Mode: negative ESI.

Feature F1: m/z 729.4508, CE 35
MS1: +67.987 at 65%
661.467 38
615.462 100
593.477 30
542.419 15
311.223 51 C18H31O4-
281.249 66 C18H33O2-
233.116 15
223.028 25
193.084 21 C9H14NaO3-
165.041 59 C5H9O6-
160.958 16
149.009 16 C4H5O6-
146.923 13
123.107 14
121.999 13
119.063 15
118.917 15
112.986 54 C2H2NaO4-
Which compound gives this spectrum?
Best ion formula, uncertain: C40H66NaO10-. This ion alone may not settle the call. tR 221 s.

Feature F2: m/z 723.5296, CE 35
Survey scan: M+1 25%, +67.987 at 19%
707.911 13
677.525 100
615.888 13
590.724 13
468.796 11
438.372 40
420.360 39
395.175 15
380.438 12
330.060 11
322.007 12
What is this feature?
Best ion formula, uncertain: C42H73O9-. The selected precursor is its M+2 isotope peak. tR 228 s.

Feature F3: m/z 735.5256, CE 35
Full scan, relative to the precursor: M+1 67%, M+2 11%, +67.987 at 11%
689.520 100 C39H69N4O6-
480.379 17
453.150 13
450.368 31 C26H48N3O3-
432.357 38 C26H46N3O2-
281.247 8 C18H33O2-
248.749 4
216.911 4
186.876 4
168.113 7 C8H14N3O-
130.086 5 C6H12NO2-
96.960 3
Which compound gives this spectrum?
Best ion formula, uncertain: C40H71N4O8-. tR 220 s.

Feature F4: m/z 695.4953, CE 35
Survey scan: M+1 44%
649.488 100 C36H65N4O6-
613.915 6
482.394 23
452.383 48 C26H50N3O3-
434.373 41 C26H48N3O2-
383.228 8 C18H31N4O5-
383.120 6
353.133 5
327.777 6
206.235 6
186.123 7 C8H16N3O2-
168.113 7 C8H14N3O-
160.057 6
157.133 6 C8H17N2O-
130.086 10 C6H12NO2-
121.886 6
80.077 5
What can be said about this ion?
Best ion formula, uncertain: C37H67N4O8-. tR 229 s.

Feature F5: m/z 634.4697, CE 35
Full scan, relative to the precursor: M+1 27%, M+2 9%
634.470 100 C34H68NO7S- precursor
616.466 1
408.240 1 C19H38NO6S-
350.235 18 C17H36NO4S-
333.209 2
Identity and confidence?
Best ion formula, uncertain: C34H68NO7S-. tR 220 s.

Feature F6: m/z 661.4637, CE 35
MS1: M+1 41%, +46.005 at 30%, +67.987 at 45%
618.678 7
616.462 100
594.479 13
569.862 6
416.808 7
399.673 7
333.203 7
312.225 36
311.846 6
311.221 14
282.251 27
281.247 30
221.923 6
186.123 6
171.102 6 C9H15O3-
121.963 7
91.977 6
What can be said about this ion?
Best ion formula, uncertain: C37H66NaO8-. This ion alone may not settle the call. tR 226 s.

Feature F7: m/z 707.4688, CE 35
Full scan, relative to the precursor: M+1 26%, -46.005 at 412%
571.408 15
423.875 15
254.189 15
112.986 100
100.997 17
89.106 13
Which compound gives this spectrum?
Best ion formula, uncertain: C40H67O10-. A better scan would help confirm this. Some main peaks are unassigned, so the spectrum may be mixed. tR 223 s.

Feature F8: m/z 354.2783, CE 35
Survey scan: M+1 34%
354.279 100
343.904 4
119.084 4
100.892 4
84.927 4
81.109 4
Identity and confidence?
Ion formula C24H36NO-; adduct and structure open. A better scan would help confirm this. tR 230 s.

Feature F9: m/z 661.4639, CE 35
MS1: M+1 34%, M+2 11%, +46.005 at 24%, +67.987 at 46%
661.460 6 C37H66NaO8- precursor
615.458 100 C36H64NaO6-
615.401 4
593.477 15
311.221 50
293.211 11
281.247 43
233.114 11 C12H18NaO3-
211.133 4 C12H19O3-
193.083 10 C9H14NaO3-
171.102 11 C9H15O3-
What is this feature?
Best ion formula, uncertain: C37H66NaO8-. This ion alone may not settle the call. tR 219 s.

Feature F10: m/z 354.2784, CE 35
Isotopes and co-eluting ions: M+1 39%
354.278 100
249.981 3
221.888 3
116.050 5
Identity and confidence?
Ion formula C24H36NO-; adduct and structure open. A better scan would help confirm this. tR 223 s.

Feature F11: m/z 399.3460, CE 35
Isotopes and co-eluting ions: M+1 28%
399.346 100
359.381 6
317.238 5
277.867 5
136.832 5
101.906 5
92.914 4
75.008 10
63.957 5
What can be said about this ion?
Ion formula C24H47O4-; adduct and structure open. A better scan would help confirm this. tR 222 s.

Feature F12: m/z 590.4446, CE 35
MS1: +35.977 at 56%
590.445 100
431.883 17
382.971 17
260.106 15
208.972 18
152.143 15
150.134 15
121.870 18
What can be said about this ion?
Ion formula C32H64NO6S-; adduct and structure open. A better scan would help confirm this. tR 224 s.

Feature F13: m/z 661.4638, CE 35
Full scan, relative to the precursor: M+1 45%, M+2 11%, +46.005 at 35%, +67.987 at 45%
661.464 16 C37H66NaO8- precursor
615.458 100 C36H64NaO6-
615.400 7
593.476 22
534.317 4
483.296 6
333.204 5
315.193 4
311.221 59
293.211 8
281.247 50
275.200 4
233.114 7 C12H18NaO3-
228.736 4
193.083 11 C9H14NaO3-
171.102 15 C9H15O3-
171.094 4
139.112 7 C9H15O-
Annotation?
Best ion formula, uncertain: C37H66NaO8-. This ion alone may not settle the call. tR 223 s.

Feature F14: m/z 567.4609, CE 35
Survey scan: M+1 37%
567.460 72 C34H63O6- precursor
563.627 21
413.863 24
311.221 100 C18H31O4-
310.699 19
297.256 19 C22H33-
292.888 20
285.206 28 C16H29O4-
281.247 19 C18H33O2-
255.232 82 C16H31O2-
211.167 18
177.807 19
171.102 33 C9H15O3-
163.213 19
158.976 20
97.080 21
Annotation?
Best ion formula, uncertain: C34H63O6-. tR 231 s.

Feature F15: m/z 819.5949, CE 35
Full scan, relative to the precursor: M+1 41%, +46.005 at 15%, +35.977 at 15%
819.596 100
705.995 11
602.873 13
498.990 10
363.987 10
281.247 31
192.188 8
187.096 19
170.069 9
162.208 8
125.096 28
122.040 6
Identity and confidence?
Best ion formula, uncertain: C48H81O10-. tR 221 s.

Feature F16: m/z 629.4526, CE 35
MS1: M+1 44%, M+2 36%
598.516 8
593.477 100 C36H65O6-
518.483 6
495.008 6
397.916 8
311.221 91 C18H31O4-
281.247 49 C18H33O2-
222.184 7
192.157 6
172.886 6
171.102 10 C9H15O3-
161.051 6
What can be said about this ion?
Best ion formula, uncertain: C36H66ClO6-. tR 218 s.

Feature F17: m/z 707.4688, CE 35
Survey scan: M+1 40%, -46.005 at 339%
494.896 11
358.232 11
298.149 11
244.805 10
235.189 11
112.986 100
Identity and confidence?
Best ion formula, uncertain: C40H67O10-. A better scan would help confirm this. Some main peaks are unassigned, so the spectrum may be mixed. tR 226 s.

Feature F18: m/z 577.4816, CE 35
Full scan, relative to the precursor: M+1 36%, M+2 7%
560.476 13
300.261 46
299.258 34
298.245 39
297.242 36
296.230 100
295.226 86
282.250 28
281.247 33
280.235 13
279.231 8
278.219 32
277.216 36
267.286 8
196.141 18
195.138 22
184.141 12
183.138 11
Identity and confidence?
Best ion formula, uncertain: C36H65O5-. Some main peaks are unassigned, so the spectrum may be mixed. tR 219 s.

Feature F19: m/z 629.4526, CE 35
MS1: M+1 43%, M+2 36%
593.476 100 C36H65O6-
583.968 10
434.184 11
430.367 11
393.770 10
324.964 11
311.221 70 C18H31O4-
307.245 10
297.279 15 C19H37O2-
281.247 53 C18H33O2-
171.102 19 C9H15O3-
156.876 13
82.014 10
80.097 10
Best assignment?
Best ion formula, uncertain: C36H66ClO6-. tR 221 s.

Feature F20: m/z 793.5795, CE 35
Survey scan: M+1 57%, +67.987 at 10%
793.580 100 C46H81O10- precursor
719.788 9
710.289 10
590.090 9
541.944 10
499.363 22 C28H51O7-
497.097 9
485.228 9
378.273 9
349.031 8
311.221 12 C18H31O4-
255.231 30 C16H31O2-
187.097 15 C9H15O4-
143.955 6
125.096 29 C8H13O-
121.934 7
121.089 6
103.049 5
What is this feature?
Likely formula C46H82O10 ([M-H]-, ion C46H81O10-). Class: Glycerolipids. A better scan would help confirm this. tR 220 s.

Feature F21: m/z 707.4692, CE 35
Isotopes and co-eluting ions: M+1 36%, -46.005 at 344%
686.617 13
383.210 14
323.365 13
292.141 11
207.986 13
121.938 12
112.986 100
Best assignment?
Best ion formula, uncertain: C40H67O10-. A better scan would help confirm this. Some main peaks are unassigned, so the spectrum may be mixed. tR 220 s.

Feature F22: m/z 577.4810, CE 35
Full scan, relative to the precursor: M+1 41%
534.463 18
405.288 17
300.261 49
299.258 38 C18H35O3-
298.245 30
297.242 39 C18H33O3-
296.229 63
295.226 100 C18H31O3-
282.251 27
281.249 20 C18H33O2-
279.230 20 C18H31O2-
278.219 23
277.216 29 C18H29O2-
272.242 15
263.162 17 C16H23O3-
219.175 34 C15H23O-
171.102 29 C9H15O3-
121.921 17
What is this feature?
Likely formula C36H66O5 ([M-H]-, ion C36H65O5-). Class: Fatty Acyls. tR 226 s.

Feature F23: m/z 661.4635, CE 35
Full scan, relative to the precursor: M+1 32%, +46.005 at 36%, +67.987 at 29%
642.350 5
615.458 100 C36H64NaO6-
615.398 9
593.476 12
483.298 8 C26H43O8-
468.705 5
333.203 5
311.221 45
293.212 7 C18H29O3-
281.247 37
233.115 14 C12H18NaO3-
211.207 6 C14H27O-
171.102 9 C9H15O3-
139.112 6 C9H15O-
107.114 5
85.058 5
Identity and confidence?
Best ion formula, uncertain: C37H66NaO8-. This ion alone may not settle the call. tR 230 s.

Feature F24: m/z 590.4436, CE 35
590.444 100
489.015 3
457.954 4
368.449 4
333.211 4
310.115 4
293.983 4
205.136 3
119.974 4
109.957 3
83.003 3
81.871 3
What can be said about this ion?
Ion formula C32H64NO6S-; adduct and structure open. A better scan would help confirm this. tR 221 s.

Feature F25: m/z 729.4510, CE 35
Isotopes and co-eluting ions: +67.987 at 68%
661.466 24
615.463 100
472.773 13
349.237 33
311.224 49 C18H31O4-
281.249 55 C18H33O2-
244.015 11
199.026 11 C8H7O6-
149.942 13
126.099 12
112.986 35 C2H2NaO4-
98.893 11
Annotation?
Best ion formula, uncertain: C40H66NaO10-. This ion alone may not settle the call. tR 226 s.

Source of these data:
Acquired on: Obitrap ID-X Tribrid
Run details: run type: pooled QC; method: HILIC, negative ESI, metabolomics; material: Bone
Project: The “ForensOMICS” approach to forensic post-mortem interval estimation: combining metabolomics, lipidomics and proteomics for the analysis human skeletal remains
